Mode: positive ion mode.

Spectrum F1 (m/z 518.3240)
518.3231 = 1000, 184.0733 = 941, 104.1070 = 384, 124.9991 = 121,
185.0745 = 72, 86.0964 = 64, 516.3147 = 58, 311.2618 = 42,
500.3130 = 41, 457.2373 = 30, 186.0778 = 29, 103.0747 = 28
Likely formula C26H48NO7P ([M+H]+, ion C26H49NO7P+). Retention 430 s.
Peak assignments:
- 86.0964 C5H12N+
- 104.1070 C5H14NO+
- 124.9991 C2H6O4P+
- 184.0733 C5H15NO4P+
- 500.3130 C26H47NO6P+ (H2O lost)
- 518.3231 C26H49NO7P+ precursor

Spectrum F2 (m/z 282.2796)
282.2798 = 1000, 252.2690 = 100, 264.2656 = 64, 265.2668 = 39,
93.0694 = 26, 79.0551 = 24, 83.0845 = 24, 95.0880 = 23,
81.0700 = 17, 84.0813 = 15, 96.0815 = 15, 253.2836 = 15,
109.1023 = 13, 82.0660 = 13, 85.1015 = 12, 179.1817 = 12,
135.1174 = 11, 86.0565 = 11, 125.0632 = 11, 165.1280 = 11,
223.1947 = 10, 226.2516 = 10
Ion formula C18H36NO+; adduct and structure open. Retention 431 s.

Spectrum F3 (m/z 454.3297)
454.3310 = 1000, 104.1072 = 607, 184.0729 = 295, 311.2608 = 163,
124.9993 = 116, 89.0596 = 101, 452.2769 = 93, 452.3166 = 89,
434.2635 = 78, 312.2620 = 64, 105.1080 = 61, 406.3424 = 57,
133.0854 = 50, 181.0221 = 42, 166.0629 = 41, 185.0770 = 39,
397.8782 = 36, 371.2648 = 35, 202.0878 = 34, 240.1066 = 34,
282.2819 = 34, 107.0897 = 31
Likely formula C22H48NO6P ([M+H]+, ion C22H49NO6P+). Retention 433 s.
Peak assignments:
- 104.1072 C5H14NO+
- 124.9993 C2H6O4P+
- 166.0629 C5H13NO3P+
- 184.0729 C5H15NO4P+
- 454.3310 C22H49NO6P+ precursor

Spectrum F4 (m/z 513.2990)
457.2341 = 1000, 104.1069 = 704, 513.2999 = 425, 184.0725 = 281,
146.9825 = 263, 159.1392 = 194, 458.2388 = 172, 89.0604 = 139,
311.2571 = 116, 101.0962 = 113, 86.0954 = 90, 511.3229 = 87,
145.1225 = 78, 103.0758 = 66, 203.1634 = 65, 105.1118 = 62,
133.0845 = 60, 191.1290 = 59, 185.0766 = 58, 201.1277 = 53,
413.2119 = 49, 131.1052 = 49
Ion formula probably C26H45N2O6S+. This spectrum alone may not be enough to confirm it. Retention 436 s.

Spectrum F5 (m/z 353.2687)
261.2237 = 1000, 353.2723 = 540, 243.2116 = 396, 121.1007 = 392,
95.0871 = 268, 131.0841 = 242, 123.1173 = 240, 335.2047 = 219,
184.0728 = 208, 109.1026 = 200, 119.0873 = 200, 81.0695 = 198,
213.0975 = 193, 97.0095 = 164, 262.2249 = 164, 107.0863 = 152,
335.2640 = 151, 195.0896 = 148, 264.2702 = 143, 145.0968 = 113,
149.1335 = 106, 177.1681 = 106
Fragments with one fitting formula: 145.0968 C6H13N2O2+, 123.1173 C9H15+, 121.1007 C9H13+, 81.0695 C6H9+. No confident formula. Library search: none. Retention 439 s.

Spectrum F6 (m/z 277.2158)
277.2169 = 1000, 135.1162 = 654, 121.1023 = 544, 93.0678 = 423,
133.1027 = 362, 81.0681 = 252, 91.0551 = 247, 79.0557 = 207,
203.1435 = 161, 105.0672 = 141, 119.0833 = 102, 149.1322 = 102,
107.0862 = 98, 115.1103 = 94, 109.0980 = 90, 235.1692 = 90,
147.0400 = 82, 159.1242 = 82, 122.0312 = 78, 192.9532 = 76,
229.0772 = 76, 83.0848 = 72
Ion formula C18H29O2+; adduct and structure open. Retention 442 s.

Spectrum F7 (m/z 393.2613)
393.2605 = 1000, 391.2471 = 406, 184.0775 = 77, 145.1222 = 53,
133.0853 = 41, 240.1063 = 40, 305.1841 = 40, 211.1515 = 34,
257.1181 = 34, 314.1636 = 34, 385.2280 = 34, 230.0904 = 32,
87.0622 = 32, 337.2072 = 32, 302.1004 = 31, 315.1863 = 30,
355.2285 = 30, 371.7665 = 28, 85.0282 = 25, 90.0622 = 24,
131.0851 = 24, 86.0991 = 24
Fragments with one fitting formula: 145.1222 C8H17O2+, 131.0851 C10H11+, 85.0282 C4H5O2+. No confident formula. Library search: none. Retention 444 s.

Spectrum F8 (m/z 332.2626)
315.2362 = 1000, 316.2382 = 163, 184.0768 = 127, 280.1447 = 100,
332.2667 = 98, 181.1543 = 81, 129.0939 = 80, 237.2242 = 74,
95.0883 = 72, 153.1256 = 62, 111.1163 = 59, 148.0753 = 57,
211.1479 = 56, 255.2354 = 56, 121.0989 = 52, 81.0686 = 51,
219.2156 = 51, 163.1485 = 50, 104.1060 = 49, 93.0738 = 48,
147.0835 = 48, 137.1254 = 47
Ion formula probably C18H38NO2S+. This scan alone may not settle the call. Retention 444 s.
Peak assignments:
- 104.1060 C5H14NO+
- 111.1163 C8H15+
- 147.0835 C7H15OS+ (C11H23NO lost)
- 163.1485 C12H19+ (C6H19NO2S lost)
- 315.2362 C18H35O2S+ (NH3 lost)

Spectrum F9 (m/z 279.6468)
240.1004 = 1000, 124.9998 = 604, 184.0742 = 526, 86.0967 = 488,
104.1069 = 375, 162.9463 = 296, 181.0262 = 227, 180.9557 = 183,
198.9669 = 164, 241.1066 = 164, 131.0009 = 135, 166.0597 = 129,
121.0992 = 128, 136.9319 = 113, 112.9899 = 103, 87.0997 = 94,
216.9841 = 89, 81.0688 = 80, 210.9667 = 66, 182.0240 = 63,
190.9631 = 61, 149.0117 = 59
No confident formula. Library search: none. Retention 445 s.

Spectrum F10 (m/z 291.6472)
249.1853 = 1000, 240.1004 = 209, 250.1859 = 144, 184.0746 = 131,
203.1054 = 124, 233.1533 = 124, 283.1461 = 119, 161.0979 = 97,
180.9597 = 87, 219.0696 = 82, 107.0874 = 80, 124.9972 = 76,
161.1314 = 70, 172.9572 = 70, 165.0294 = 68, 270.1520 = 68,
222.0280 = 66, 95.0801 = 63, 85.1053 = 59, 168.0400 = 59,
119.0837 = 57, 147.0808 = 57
No confident formula. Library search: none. Retention 449 s.

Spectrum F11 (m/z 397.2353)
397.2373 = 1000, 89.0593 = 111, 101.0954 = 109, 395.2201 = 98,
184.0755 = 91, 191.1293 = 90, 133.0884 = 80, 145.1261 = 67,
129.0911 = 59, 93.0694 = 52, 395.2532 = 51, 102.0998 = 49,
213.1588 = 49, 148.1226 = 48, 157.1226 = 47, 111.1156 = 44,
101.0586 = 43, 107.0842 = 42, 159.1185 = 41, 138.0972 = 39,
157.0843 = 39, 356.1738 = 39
Fragments with one fitting formula: 157.1226 C9H17O2+, 129.0911 C7H13O2+, 93.0694 C7H9+, 89.0593 C4H9O2+. No confident formula. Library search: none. Retention 450 s.

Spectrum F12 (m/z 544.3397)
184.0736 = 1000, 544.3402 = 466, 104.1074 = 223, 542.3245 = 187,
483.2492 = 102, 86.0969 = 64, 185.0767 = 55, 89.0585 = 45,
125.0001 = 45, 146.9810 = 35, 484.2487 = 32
Probably LPC 20:4, C28H50NO7P, as [M+H]+. Retention 451 s.
Peak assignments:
- 86.0969 C5H12N+
- 104.1074 C5H14NO+
- 125.0001 C2H6O4P+
- 184.0736 C5H15NO4P+
- 544.3402 C28H51NO7P+ precursor

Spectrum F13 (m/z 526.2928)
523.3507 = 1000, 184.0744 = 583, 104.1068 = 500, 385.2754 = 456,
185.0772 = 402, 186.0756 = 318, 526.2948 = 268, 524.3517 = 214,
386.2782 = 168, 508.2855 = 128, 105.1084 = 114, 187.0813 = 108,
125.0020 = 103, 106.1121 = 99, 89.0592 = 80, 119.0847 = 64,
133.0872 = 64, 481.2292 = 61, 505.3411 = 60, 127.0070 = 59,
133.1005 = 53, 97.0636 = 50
Ion formula probably C27H45NO7P+. Retention 452 s.

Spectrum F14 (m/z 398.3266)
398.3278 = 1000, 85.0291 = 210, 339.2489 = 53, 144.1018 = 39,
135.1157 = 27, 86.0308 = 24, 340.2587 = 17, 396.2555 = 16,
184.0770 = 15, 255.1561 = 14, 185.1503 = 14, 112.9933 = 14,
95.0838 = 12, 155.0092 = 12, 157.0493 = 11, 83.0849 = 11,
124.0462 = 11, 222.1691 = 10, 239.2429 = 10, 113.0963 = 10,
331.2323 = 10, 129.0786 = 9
Ion formula C23H44NO4+; adduct and structure open. This scan alone may not settle the call. Retention 457 s.
Peak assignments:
- 83.0849 C6H11+
- 85.0291 C4H5O2+
- 113.0963 C7H13O+
- 144.1018 C7H14NO2+
- 157.0493 C7H9O4+
- 222.1691 C10H24NO4+ (C13H20 lost)
- 398.3278 C23H44NO4+ precursor

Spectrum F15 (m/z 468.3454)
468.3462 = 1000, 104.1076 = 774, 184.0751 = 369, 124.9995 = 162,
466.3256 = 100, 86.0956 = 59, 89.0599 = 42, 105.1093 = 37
A weak lead: LPC O-15:0, C23H50NO6P, [M+H]+. Retention 458 s.
Peak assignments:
- 86.0956 C5H12N+
- 104.1076 C5H14NO+
- 124.9995 C2H6O4P+
- 468.3462 C23H51NO6P+ precursor

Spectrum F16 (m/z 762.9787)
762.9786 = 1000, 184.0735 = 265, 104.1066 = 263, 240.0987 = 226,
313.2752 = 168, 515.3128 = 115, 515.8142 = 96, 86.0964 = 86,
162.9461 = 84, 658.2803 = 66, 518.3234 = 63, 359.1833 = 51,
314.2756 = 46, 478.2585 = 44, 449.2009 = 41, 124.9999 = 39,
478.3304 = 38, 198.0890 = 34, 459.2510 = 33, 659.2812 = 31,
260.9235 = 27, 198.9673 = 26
Fragments with one fitting formula: 104.1066 C5H14NO+, 86.0964 C5H12N+. No confident formula. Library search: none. Retention 461 s.

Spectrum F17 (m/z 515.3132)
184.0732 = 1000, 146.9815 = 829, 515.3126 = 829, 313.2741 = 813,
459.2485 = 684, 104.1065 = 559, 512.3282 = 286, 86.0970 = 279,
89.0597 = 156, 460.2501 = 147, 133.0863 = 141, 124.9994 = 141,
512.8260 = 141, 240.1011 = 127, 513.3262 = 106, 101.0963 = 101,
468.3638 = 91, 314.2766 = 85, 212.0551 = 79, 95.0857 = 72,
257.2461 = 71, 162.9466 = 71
Fragments with one fitting formula: 133.0863 C6H13O3+, 104.1065 C5H14NO+, 101.0963 C6H13O+, 95.0857 C7H11+, 89.0597 C4H9O2+, 86.0970 C5H12N+. No confident formula. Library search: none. Retention 463 s.

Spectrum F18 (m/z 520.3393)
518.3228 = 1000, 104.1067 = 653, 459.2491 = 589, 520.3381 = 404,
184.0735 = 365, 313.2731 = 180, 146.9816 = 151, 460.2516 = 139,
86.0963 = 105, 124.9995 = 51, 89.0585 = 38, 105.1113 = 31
Ion formula C26H51NO7P+; adduct and structure open. Retention 468 s.

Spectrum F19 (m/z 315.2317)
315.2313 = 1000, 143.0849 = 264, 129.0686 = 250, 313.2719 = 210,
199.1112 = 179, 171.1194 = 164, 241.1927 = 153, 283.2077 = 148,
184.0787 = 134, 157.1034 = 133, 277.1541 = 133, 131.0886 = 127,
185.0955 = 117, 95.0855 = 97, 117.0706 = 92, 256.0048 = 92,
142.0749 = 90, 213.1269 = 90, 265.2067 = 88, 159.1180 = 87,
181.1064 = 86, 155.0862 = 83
Ion formula C21H31O2+; adduct and structure open. Retention 468 s.

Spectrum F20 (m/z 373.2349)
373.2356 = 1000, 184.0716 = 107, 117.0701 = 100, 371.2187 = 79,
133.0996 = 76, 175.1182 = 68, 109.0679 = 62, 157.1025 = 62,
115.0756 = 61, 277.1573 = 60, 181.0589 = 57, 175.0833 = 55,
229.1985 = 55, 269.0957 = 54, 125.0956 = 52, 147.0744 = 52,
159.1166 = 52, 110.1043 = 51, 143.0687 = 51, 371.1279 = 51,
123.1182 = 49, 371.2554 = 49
Fragments with one fitting formula: 159.1166 C12H15+, 117.0701 C9H9+, 115.0756 C6H11O2+. No confident formula. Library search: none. Retention 468 s.

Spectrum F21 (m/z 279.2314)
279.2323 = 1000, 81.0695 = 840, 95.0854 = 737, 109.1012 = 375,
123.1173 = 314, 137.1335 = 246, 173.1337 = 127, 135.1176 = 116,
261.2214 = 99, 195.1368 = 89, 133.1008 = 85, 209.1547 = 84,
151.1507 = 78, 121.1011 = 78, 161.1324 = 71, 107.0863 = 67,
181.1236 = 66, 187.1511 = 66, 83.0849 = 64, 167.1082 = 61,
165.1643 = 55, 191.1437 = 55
Probably FA 18:3, C18H30O2, as [M+H]+. Retention 473 s.
Peak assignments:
- 81.0695 C6H9+ (C12H22O2 lost)
- 83.0849 C6H11+ (C12H20O2 lost)
- 95.0854 C7H11+ (C11H20O2 lost)
- 107.0863 C8H11+ (C10H20O2 lost)
- 109.1012 C8H13+ (C10H18O2 lost)
- 121.1011 C9H13+ (C9H18O2 lost)
- 123.1173 C9H15+ (C9H16O2 lost)
- 133.1008 C10H13+ (C8H18O2 lost)
- 135.1176 C10H15+ (C8H16O2 lost)
- 137.1335 C10H17+ (C8H14O2 lost)
- 161.1324 C12H17+ (C6H14O2 lost)
- 165.1643 C12H21+ (C6H10O2 lost)
- 191.1437 C13H19O+ (C5H12O lost)
- 261.2214 C18H29O+ (H2O lost)
- 279.2323 C18H31O2+ precursor

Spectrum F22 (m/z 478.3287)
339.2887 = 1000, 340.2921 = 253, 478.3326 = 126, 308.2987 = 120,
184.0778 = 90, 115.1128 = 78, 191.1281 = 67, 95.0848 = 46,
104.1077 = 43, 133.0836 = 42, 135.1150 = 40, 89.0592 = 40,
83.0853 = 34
Probably LPC 16:0, C24H50NO7P, as [M+H-H2O]+. This scan alone may not settle the call. Retention 473 s.
Peak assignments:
- 95.0848 C7H11+
- 104.1077 C5H14NO+
- 115.1128 C7H15O+
- 339.2887 C21H39O3+ (C3H10NO3P lost)
- 478.3326 C24H49NO6P+ precursor

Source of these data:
Sample origin: Homo sapiens
Acquired on: maXis 4G
Preparation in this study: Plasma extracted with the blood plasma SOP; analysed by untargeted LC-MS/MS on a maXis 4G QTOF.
Material: blood plasma
Clinical group: healthy
Title: Nobel twin study blood plasma
MassIVE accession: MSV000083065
